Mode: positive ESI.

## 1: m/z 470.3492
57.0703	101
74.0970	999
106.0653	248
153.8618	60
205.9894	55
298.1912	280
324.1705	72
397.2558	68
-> Fragments with one fitting formula: 106.0653 C7H8N+, 74.0970 C4H12N+, 57.0703 C4H9+. Formula candidates: C26H48NO6+ (score 0.09, explains 54%). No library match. Observed at 9.3 min.

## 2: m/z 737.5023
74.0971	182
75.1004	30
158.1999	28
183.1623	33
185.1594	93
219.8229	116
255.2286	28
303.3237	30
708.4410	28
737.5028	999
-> Composition C36H74NaO13+; not identified further. Another ion of the same compound would help confirm this. Observed at 9.3 min.

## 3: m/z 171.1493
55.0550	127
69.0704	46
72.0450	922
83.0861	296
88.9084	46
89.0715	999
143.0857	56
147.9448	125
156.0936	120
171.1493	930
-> Ion C9H19N2O+, likely [M+H]+ of C9H18N2O; structure open. (p = 0.89). Observed at 9.4 min.
Chance of each structure for C9H18N2O [M+H]+: 3-Cyclohexyl-1,1-dimethylurea, CN(C)C(=O)NC1CCCCC1 14%; not listed 86%
Peaks: 171.1493: precursor; 89.0715: C3H9N2O+ loss of C6H10; 83.0861: C6H11+ loss of C3H8N2O; 72.0450: C3H6NO+ loss of C6H13N; 69.0704: C5H9+; 55.0550: C4H7+

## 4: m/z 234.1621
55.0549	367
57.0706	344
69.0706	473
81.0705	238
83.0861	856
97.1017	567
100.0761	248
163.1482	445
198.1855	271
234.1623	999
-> Best ion formula, uncertain: C12H25ClNO+. (p = 0.54). Observed at 9.4 min.
Chance of each structure for C12H24ClNO [M+H]+: 12-chlorododecanamide, NC(=O)CCCCCCCCCCCCl 37%; not listed 63%
Peaks: 234.1623: precursor; 198.1855: C12H24NO+ loss of HCl; 100.0761: C5H10NO+; 97.1017: C7H13+; 83.0861: C6H11+; 81.0705: C6H9+; 69.0706: C5H9+; 57.0706: C4H9+; 55.0549: C4H7+

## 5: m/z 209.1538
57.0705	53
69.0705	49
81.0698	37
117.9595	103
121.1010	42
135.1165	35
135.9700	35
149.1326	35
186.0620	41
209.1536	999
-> Best ion formula, uncertain: C13H21O2+. (p = 0.89). Observed at 9.4 min.
Chance of each structure for C13H20O2 [M+H]+: Carvyl propionate, C=C(C)C1CC=C(C)C(OC(=O)CC)C1 9%; 3-(4-methylcyclohex-3-en-1-yl)but-3-enyl acetate, C=C(CCOC(C)=O)C1CC=C(C)CC1 5%; methyl 1-(3-methylbut-2-enyl)cyclohex-3-ene-1-carboxylate, COC(=O)C1(CC=C(C)C)CC=CCC1 4%; not listed 82%
Peaks: 209.1536: precursor; 149.1326: C11H17+ loss of C2H4O2; 135.1165: C10H15+ loss of C3H6O2; 121.1010: C9H13+ loss of C4H8O2; 81.0698: C6H9+; 69.0705: C5H9+; 57.0705: C4H9+

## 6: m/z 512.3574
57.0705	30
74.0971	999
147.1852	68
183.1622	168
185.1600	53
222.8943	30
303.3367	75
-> Fragments with one fitting formula: 74.0971 C4H12N+. Formula candidates: C28H50NO7+ (score 0.24, explains 50%). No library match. Observed at 9.4 min.

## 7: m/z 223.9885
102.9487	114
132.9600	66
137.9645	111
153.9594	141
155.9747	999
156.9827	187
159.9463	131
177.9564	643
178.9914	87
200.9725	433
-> Reads as inorganic or metal-containing ion. (p = 0.80). Observed at 9.4 min.

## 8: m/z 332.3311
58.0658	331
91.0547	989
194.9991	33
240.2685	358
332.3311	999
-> [M]+ of C23H42N; probably Benzyl-dimethyl-tetradecylammonium, CCCCCCCCCCCCCC[N+](C)(C)Cc1ccccc1 or a near isomer. Class: Benzene and substituted derivatives. (p = 0.80). Observed at 9.5 min.
Chance of each structure for C23H42N [M]+: Benzyl-dimethyl-tetradecylammonium, CCCCCCCCCCCCCC[N+](C)(C)Cc1ccccc1 80%; not listed 20%
Peaks: 332.3311: precursor; 240.2685: C16H34N+ loss of C7H8; 91.0547: C7H7+; 58.0658: C3H8N+

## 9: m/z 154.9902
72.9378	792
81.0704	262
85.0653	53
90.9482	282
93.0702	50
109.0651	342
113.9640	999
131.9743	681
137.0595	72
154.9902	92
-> Reads as inorganic or metal-containing ion. (p = 0.80). Observed at 9.5 min.

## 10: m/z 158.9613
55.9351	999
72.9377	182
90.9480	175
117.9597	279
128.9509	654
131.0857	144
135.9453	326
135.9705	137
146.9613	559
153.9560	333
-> Reads as inorganic or metal-containing ion. (p = 0.80). Observed at 9.5 min.

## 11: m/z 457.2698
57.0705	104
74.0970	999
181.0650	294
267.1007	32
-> Formula candidates: C26H37N2O5+ (score 0.70, explains 79%). Top candidate: [M+H]+ of C26H36N2O5. Under C26H37N2O5+: assigned ions: 181.0650 C13H9O+, 74.0970 C4H12N+, 57.0705 C4H9+. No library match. Observed at 9.6 min.

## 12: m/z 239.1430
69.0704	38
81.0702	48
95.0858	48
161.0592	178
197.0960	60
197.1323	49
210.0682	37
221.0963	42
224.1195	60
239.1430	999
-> Best ion formula, uncertain: C17H19O+. (p = 0.85). Observed at 9.6 min.
Peaks: 239.1430: precursor; 224.1195: C16H16O+•; 197.1323: C15H17+ loss of C2H2O; 197.0960: C14H13O+ loss of C3H6; 95.0858: C7H11+; 81.0702: C6H9+; 69.0704: C5H9+

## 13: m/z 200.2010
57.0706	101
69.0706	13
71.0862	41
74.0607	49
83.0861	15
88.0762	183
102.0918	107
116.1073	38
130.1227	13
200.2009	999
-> [M+H]+ of C12H25NO; probably Dodecanamide, CCCCCCCCCCCC(N)=O or a near isomer. Class: Fatty Acyls. (p = 0.76). Observed at 9.7 min.
Chance of each structure for C12H25NO [M+H]+: Dodecanamide, CCCCCCCCCCCC(N)=O 76%; not listed 24%
Peaks: 200.2009: precursor; 130.1227: C7H16NO+ loss of C5H10; 116.1073: C6H14NO+ loss of C6H12; 102.0918: C5H12NO+ loss of C7H14; 88.0762: C4H10NO+; 83.0861: C6H11+; 74.0607: C3H8NO+; 71.0862: C5H11+; 69.0706: C5H9+; 57.0706: C4H9+

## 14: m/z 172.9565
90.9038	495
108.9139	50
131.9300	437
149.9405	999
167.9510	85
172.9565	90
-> Reads as inorganic or metal-containing ion. (p = 0.80). Observed at 9.7 min.

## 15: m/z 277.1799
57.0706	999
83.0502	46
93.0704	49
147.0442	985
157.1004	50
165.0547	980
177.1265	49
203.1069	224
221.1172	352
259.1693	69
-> Likely 3,5-Di-tert-butyl-4-hydroxycinnamic acid, (E)-, CC(C)(C)c1cc(C=CC(=O)O)cc(C(C)(C)C)c1O (C17H24O3, [M+H]+). Class: Cinnamic acids and derivatives. (p = 0.71). Observed at 9.7 min.
Chance of each structure for C17H24O3 [M+H]+: 3,5-Di-tert-butyl-4-hydroxycinnamic acid, (E)-, CC(C)(C)c1cc(C=CC(=O)O)cc(C(C)(C)C)c1O 71%; 6,8-ditert-butyl-2-hydroxy-2,3-dihydrochromen-4-one, CC(C)(C)c1cc2c(c(C(C)(C)C)c1)OC(O)CC2=O 4%; not listed 25%
Peaks: 259.1693: C17H23O2+ loss of H2O; 221.1172: C13H17O3+ loss of C4H8; 203.1069: C13H15O2+ loss of C4H10O; 165.0547: C9H9O3+; 147.0442: C9H7O2+ coumaroyl acylium; 93.0704: C7H9+; 83.0502: C5H7O+; 57.0706: C4H9+

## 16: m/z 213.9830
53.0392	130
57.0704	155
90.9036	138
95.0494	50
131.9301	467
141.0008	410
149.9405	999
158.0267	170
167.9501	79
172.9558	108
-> Reads as inorganic or metal-containing ion. A better scan would help confirm this. (p = 0.78). Observed at 9.7 min.

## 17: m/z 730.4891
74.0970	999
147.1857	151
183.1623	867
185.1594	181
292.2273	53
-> Formula candidates: C42H68NO9+ (score 0.60, explains 64%). Top candidate: [M+H]+ of C42H67NO9. Under C42H68NO9+: assigned ions: 292.2273 C18H30NO2+, 74.0970 C4H12N+. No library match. Observed at 9.7 min.

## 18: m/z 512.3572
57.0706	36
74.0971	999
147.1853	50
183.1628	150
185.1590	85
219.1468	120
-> Fragments with one fitting formula: 74.0971 C4H12N+. Formula candidates: C28H50NO7+ (score 0.22, explains 56%). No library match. Observed at 9.8 min.

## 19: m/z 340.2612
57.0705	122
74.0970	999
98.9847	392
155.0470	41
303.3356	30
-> Fragments with one fitting formula: 74.0970 C4H12N+, 57.0705 C4H9+. Formula: undetermined. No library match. Observed at 9.8 min.

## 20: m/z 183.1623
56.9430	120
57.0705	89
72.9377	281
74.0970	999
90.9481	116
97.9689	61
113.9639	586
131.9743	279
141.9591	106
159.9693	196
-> Fragments with one fitting formula: 74.0970 C4H12N+. Formula: undetermined. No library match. Observed at 9.9 min.

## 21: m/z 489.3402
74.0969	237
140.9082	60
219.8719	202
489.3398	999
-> Best ion formula, uncertain: C24H50NaO8+. Another ion of the same compound would help confirm this. Observed at 9.9 min.

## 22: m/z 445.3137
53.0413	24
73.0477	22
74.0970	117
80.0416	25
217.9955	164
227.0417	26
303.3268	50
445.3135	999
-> Composition C22H46NaO7+; not identified further. Another ion of the same compound would help confirm this. Observed at 9.9 min.

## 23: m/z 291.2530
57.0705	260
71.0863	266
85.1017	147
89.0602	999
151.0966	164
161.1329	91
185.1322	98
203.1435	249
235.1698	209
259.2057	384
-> Tentatively 2-[2-(2-decoxyethoxy)ethoxy]ethanol, CCCCCCCCCCOCCOCCOCCO or a related isomer (C16H34O4, [M+H]+). Class: Organooxygen compounds. (p = 0.51). Observed at 9.9 min.
Chance of each structure for C16H34O4 [M+H]+: 2-[2-(2-decoxyethoxy)ethoxy]ethanol, CCCCCCCCCCOCCOCCOCCO 41%; 2-[2-[2-(8-methylnonoxy)ethoxy]ethoxy]ethanol, CC(C)CCCCCCCOCCOCCOCCO 3%; not listed 56%
Peaks: 151.0966: C6H15O4+; 85.1017: C6H13+; 71.0863: C5H11+; 57.0705: C4H9+

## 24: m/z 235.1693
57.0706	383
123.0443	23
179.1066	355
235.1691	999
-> Likely 3,5-Ditert-butyl-4-hydroxybenzaldehyde, CC(C)(C)c1cc(C=O)cc(C(C)(C)C)c1O (C15H22O2, [M+H]+). (p = 0.88). Observed at 10.0 min.
Chance of each structure for C15H22O2 [M+H]+: 3,5-Ditert-butyl-4-hydroxybenzaldehyde, CC(C)(C)c1cc(C=O)cc(C(C)(C)C)c1O 88%; 3,5-Di-tert-butylsalicylaldehyde, CC(C)(C)c1cc(C=O)c(O)c(C(C)(C)C)c1 6%; not listed 6%
Peaks: 235.1691: precursor; 179.1066: C11H15O2+ loss of C4H8; 123.0443: C7H7O2+; 57.0706: C4H9+

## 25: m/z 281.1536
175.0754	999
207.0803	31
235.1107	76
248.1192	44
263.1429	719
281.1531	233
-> Ion C19H21O2+, likely [M+H]+ of C19H20O2; structure open. (p = 0.84). Observed at 10.0 min.
Peaks: 281.1531: precursor; 263.1429: C19H19O+ loss of H2O; 175.0754: C11H11O2+

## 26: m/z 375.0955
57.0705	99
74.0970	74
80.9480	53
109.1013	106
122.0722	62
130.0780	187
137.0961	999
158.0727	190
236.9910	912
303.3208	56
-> Fragments with one fitting formula: 137.0961 C9H13O+, 109.1013 C8H13+, 74.0970 C4H12N+, 57.0705 C4H9+. Formula candidates: C15H20ClN2O7+ (score 0.23, explains 72%). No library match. Observed at 10.0 min.

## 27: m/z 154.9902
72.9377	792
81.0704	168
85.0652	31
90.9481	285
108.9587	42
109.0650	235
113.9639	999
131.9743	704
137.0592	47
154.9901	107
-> Reads as inorganic or metal-containing ion. (p = 0.80). Observed at 10.0 min.

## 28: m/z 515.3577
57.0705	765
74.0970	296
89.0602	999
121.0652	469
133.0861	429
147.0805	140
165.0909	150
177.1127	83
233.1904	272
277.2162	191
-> Likely CC(C)(C)CC(C)(C)c1ccc(OCCOCCOCCOCCOCCOCCOCCO)cc1 (C28H50O8, [M+H]+). (p = 0.71). Observed at 10.0 min.
Chance of each structure for C28H50O8 [M+H]+: CC(C)(C)CC(C)(C)c1ccc(OCCOCCOCCOCCOCCOCCOCCO)cc1 71%; not listed 29%
Peaks: 277.2162: C18H29O2+; 233.1904: C16H25O+; 165.0909: C10H13O2+; 147.0805: C10H11O+; 121.0652: C8H9O+; 57.0705: C4H9+

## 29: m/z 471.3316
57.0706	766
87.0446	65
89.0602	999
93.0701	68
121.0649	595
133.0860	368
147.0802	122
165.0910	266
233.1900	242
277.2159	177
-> Likely CC(C)(C)CC(C)(C)c1ccc(OCCOCCOCCOCCOCCOCCO)cc1 (C26H46O7, [M+H]+). (p = 0.77). Observed at 10.0 min.
Chance of each structure for C26H46O7 [M+H]+: CC(C)(C)CC(C)(C)c1ccc(OCCOCCOCCOCCOCCOCCO)cc1 77%; not listed 23%
Peaks: 233.1900: C16H25O+; 165.0910: C10H13O2+; 147.0802: C10H11O+; 121.0649: C8H9O+; 93.0701: C7H9+; 87.0446: C4H7O2+; 57.0706: C4H9+

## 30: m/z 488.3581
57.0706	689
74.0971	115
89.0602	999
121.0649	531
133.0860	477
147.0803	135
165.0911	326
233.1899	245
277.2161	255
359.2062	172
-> Likely CC(C)(C)CC(C)(C)c1ccc(OCCOCCOCCOCCOCCOCCO)cc1 (C26H46O7, [M+NH4]+). Class: Benzene and substituted derivatives. (p = 0.78). Observed at 10.0 min.
Chance of each structure for C26H46O7 [M+NH4]+: CC(C)(C)CC(C)(C)c1ccc(OCCOCCOCCOCCOCCOCCO)cc1 78%; not listed 22%
Peaks: 233.1899: C16H25O+; 165.0911: C10H13O2+; 147.0803: C10H11O+; 121.0649: C8H9O+; 57.0706: C4H9+

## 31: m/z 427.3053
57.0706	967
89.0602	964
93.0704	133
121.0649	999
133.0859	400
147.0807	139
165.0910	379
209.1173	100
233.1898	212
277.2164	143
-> [M+H]+ of C24H42O6; best candidate, uncertain: CC(C)(C)CC(C)(C)c1ccc(OCCOCCOCCOCCOCCO)cc1. (p = 0.69). Observed at 10.0 min.
Chance of each structure for C24H42O6 [M+H]+: CC(C)(C)CC(C)(C)c1ccc(OCCOCCOCCOCCOCCO)cc1 69%; not listed 31%
Peaks: 277.2164: C18H29O2+; 233.1898: C16H25O+; 209.1173: C12H17O3+; 165.0910: C10H13O2+; 147.0807: C10H11O+; 121.0649: C8H9O+; 93.0704: C7H9+; 57.0706: C4H9+

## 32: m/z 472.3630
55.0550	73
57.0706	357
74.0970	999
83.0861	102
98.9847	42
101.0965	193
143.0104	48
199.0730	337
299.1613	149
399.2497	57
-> Fragments with one fitting formula: 101.0965 C6H13O+, 83.0861 C6H11+, 74.0970 C4H12N+. Formula: undetermined. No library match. Observed at 10.1 min.

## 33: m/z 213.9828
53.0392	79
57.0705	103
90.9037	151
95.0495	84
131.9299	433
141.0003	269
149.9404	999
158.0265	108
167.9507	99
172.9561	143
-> Reads as inorganic or metal-containing ion. A better scan would help confirm this. (p = 0.78). Observed at 10.1 min.

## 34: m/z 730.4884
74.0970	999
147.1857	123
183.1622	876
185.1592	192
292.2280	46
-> Formula candidates: C42H68NO9+ (score 0.69, explains 67%). Top candidate: [M+H]+ of C42H67NO9. Under C42H68NO9+: fragment formulas: 292.2280 C18H30NO2+, 74.0970 C4H12N+. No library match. Observed at 10.1 min.

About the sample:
Source given for the study: environmental samples
Instrument: Q Exactive
Setting: CTD cast seawater
Method: LC-MS/MS positive mode, Q Exactive
Material: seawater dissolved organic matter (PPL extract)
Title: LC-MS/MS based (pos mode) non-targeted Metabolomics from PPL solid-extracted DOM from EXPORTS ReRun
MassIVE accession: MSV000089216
